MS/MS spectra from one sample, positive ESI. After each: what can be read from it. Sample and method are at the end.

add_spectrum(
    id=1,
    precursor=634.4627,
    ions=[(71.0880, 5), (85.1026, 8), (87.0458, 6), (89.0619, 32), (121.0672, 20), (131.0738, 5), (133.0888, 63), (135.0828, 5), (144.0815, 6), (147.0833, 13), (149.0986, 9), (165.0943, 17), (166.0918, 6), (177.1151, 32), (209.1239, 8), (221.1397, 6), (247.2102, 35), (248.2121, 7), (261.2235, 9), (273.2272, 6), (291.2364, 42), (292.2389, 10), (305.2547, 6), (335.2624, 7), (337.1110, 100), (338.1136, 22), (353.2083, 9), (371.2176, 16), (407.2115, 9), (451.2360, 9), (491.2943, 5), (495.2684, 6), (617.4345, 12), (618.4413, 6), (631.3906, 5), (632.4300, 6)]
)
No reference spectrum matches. No confident formula. Mass differences fit NH3 to 617.4345. Low-mass fragments fit 144.0815 C10H10N+, 87.0458 C4H7O2+, 85.1026 C6H13+. Eluted at 7.2 min.

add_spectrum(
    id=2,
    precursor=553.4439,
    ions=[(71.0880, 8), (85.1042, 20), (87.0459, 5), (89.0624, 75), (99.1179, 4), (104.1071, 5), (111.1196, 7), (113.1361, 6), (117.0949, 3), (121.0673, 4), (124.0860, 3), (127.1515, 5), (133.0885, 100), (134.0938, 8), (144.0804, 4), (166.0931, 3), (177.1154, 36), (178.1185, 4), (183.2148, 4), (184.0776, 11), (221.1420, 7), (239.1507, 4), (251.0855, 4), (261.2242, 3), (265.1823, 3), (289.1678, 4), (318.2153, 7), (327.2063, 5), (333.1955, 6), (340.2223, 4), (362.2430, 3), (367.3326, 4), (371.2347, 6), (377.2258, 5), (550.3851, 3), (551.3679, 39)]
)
Tentative composition C28H61N2O8+. This ion alone may not settle the call. Eluted at 7.3 min.
Assigned peaks: 87.0459 = C4H7O2+; 99.1179 = C7H15+; 104.1071 = C5H14NO+; 184.0776 = C12H10NO+

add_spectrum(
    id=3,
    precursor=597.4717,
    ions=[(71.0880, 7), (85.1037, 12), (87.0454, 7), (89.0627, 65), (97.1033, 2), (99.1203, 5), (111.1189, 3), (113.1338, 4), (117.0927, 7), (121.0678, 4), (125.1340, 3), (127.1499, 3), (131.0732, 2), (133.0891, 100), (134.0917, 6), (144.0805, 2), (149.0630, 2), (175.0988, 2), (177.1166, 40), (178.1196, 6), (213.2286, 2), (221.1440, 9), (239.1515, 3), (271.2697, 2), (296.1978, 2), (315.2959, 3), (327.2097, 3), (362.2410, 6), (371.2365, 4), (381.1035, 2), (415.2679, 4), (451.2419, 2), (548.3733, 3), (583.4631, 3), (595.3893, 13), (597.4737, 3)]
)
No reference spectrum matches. No confident formula. Low-mass fragments fit 117.0927 C6H13O2+, 87.0454 C4H7O2+. Eluted at 7.3 min.

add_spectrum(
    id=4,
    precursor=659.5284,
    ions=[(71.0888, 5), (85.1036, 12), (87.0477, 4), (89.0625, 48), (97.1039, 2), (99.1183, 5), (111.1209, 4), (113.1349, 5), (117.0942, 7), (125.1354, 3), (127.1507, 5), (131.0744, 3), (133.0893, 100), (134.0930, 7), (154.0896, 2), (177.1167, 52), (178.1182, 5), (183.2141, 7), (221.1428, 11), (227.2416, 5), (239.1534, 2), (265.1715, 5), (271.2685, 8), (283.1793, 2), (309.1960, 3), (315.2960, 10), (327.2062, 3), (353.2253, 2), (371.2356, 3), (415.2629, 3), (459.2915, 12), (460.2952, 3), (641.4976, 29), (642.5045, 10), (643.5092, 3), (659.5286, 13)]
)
Tentative composition C39H72NaO6+. The call may need more than this one scan. Some main peaks are unassigned, so the spectrum may be mixed. Eluted at 7.3 min.

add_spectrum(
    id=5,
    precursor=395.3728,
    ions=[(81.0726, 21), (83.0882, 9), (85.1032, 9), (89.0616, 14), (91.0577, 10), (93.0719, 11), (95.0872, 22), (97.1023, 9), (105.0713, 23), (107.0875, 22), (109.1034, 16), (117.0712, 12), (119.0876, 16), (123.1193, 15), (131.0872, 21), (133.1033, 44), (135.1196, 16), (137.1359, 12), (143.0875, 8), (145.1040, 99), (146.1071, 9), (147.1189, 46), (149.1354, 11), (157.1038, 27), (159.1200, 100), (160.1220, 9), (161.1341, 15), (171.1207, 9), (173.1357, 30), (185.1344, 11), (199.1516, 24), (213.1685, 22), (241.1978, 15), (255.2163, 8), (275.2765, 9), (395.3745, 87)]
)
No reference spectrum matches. No confident formula. Low-mass fragments fit 161.1341 C12H17+, 131.0872 C10H11+, 117.0712 C9H9+, 107.0875 C8H11+, 105.0713 C8H9+, 97.1023 C7H13+, 95.0872 C7H11+. Eluted at 7.8 min.

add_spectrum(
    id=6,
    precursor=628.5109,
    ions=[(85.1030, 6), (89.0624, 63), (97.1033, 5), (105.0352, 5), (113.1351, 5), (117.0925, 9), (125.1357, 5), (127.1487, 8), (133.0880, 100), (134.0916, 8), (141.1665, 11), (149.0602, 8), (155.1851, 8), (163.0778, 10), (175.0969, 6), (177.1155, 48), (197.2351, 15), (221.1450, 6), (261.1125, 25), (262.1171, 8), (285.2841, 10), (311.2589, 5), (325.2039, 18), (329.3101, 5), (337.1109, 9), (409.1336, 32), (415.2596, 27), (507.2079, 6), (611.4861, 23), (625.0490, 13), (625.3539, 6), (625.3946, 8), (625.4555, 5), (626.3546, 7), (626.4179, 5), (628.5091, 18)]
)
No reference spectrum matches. No confident formula. Mass differences fit NH3 to 611.4861. Low-mass fragments fit 127.1487 C9H19+, 117.0925 C6H13O2+, 85.1030 C6H13+. Eluted at 7.8 min.

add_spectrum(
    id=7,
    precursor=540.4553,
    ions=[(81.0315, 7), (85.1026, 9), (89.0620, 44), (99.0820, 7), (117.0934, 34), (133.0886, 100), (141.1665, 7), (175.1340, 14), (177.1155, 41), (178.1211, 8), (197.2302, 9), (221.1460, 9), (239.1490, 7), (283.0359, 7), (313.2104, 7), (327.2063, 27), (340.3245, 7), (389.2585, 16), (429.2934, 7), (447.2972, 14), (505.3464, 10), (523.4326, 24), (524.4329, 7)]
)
Tentative composition C29H58N5O4+. The call may need more than this one scan. Eluted at 7.9 min.
Assigned peaks: 85.1026 = C6H13+; 99.0820 = C6H11O+; 175.1340 = C9H19O3+; 327.2063 = C15H27N4O4+; 340.3245 = C21H42NO2+

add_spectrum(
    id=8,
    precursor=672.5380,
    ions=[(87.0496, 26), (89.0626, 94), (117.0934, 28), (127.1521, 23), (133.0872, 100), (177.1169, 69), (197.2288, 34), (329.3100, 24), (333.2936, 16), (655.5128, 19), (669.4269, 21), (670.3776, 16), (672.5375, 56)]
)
Tentative composition C38H74NO8+. This scan alone may not settle the call. Eluted at 8.0 min.
Assigned peaks: 197.2288 = C14H29+; 655.5128 = C38H71O8+ (loss of NH3); 672.5375 = precursor

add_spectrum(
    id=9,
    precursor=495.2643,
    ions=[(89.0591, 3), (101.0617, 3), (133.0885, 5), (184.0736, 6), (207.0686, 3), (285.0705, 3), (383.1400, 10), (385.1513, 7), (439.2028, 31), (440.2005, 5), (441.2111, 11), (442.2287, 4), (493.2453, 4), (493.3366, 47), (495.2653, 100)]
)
Ion formula C30H40O4P+; adduct and structure open. This scan alone may not settle the call. Eluted at 8.1 min.

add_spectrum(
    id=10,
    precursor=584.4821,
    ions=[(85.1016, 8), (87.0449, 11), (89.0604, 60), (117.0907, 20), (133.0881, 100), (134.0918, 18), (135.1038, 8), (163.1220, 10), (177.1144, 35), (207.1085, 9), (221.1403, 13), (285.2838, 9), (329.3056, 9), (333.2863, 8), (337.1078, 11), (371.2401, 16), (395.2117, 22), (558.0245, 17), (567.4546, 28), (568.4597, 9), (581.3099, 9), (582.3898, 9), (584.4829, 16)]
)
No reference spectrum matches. No confident formula. Mass differences fit NH3 to 567.4546. Low-mass fragments fit 89.0604 C4H9O2+, 87.0449 C4H7O2+, 85.1016 C6H13+. Commonly read as 89.0604 (polyethylene glycol unit), though other structures fit. Eluted at 8.1 min.

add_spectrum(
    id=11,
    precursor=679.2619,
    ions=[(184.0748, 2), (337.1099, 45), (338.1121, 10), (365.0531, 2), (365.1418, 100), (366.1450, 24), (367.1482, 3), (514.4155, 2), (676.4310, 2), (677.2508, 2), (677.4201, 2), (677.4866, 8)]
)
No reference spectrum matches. Formula candidates: C33H43O15+, score 0.45; C31H44NaO15+, score 0.11. Eluted at 8.1 min.

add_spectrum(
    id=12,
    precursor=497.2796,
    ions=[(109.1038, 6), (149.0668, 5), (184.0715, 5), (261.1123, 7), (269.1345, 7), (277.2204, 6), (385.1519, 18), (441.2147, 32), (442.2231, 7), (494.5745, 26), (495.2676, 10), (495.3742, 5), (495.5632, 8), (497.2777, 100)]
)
Ion formula C28H43NaO4P+; adduct and structure open. This ion alone may not settle the call. Eluted at 8.2 min.

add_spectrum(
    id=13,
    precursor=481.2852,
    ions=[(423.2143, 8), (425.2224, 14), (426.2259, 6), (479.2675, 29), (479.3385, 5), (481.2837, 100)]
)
Tentative composition C32H37N2O2+. This scan alone may not settle the call. Eluted at 8.3 min.

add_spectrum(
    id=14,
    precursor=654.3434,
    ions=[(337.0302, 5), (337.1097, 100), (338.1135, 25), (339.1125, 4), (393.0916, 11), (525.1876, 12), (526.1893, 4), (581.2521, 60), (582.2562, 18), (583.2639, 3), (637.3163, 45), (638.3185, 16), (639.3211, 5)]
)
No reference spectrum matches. Formula candidates: C35H48N3O9+, score 0.09. Mass differences fit NH3 to 637.3163. Eluted at 8.3 min.

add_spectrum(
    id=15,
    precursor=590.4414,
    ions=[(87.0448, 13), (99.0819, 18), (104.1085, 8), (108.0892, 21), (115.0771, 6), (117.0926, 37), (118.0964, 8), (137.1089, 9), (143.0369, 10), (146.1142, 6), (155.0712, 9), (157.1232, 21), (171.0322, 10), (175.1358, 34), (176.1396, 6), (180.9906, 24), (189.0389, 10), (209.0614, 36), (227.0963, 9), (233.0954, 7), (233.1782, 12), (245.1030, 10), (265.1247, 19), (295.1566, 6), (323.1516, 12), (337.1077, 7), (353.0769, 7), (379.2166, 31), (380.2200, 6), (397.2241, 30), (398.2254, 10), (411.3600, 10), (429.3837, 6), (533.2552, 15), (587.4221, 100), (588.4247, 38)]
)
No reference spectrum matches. Formula candidates: C35H60NO6+, score 0.17. Low-mass fragments fit 137.1089 C8H13N2+, 117.0926 C6H13O2+, 115.0771 C6H11O2+, 104.1085 C5H14NO+, 99.0819 C6H11O+, 87.0448 C4H7O2+. Eluted at 8.4 min.

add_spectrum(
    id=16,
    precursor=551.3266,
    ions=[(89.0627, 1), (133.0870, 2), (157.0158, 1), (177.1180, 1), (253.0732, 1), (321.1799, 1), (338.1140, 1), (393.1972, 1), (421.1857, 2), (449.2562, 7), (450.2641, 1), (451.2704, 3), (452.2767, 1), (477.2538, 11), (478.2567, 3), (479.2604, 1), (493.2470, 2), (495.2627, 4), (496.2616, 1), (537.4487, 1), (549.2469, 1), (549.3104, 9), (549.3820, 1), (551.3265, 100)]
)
C33H44FN2O4+; most likely C33H43FN2O4 as [M+H]+. No structure assigned. This scan alone may not settle the call. Eluted at 8.4 min.
Assigned peaks: 393.1972 = C24H26FN2O2+; 421.1857 = C26H26FO4+; 452.2767 = C32H35FN+ (loss of CH9NO4); 477.2538 = C29H34FN2O3+ (loss of C4H10O); 551.3265 = precursor
Possible structures for C33H43FN2O4 [M+H]+ (probability): Cc1nc2c(cc(C3CCC(C)(C)CC3)n2C)c(-c2cc(F)c3c(c2C)CCCO3)c1C(OC(C)(C)C)C(=O)O, p=0.27; not listed, p=0.73

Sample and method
Sample origin: Homo sapiens
Acquired on: maXis
Preparation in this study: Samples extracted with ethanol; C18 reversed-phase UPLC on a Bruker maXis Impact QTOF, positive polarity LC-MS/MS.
Clinical group: healthy late preterm infant
Method: C18 RP-UPLC maXis Impact positive mode
Material: feces
MassIVE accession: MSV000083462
